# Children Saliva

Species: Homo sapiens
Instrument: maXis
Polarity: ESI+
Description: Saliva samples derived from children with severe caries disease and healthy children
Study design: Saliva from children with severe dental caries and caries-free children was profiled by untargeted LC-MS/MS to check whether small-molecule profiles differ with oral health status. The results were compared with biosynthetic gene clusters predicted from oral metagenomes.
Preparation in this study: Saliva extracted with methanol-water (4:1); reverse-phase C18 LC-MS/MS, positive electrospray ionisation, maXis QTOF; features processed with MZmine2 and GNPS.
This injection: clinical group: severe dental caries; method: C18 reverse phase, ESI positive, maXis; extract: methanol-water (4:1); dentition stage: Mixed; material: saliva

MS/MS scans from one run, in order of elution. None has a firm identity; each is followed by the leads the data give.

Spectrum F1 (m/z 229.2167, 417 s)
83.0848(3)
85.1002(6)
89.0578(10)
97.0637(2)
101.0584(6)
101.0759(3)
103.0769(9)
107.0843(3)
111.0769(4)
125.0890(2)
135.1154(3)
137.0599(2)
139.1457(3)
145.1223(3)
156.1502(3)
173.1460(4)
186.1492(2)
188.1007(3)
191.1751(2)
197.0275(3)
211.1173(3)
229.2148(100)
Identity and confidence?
Fragment formulas: 85.1002 C6H13+, 83.0848 C6H11+. Ion C14H29O2+, likely [M+H]+ of C14H28O2; structure open.

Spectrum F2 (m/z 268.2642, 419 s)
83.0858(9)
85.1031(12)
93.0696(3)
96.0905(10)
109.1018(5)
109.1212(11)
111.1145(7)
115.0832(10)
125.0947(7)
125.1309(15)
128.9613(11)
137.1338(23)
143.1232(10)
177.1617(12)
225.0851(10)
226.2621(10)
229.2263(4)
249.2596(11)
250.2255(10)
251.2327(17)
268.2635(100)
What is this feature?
Best ion formula, uncertain: C17H34NO+.

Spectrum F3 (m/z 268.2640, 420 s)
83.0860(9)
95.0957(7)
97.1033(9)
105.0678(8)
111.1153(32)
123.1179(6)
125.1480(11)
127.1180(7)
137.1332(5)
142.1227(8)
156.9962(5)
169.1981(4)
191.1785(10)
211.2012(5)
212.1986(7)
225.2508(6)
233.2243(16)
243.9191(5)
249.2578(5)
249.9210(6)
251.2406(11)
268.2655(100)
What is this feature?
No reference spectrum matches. Formula: undetermined. Small ions: 137.1332 C10H17+, 83.0860 C6H11+.
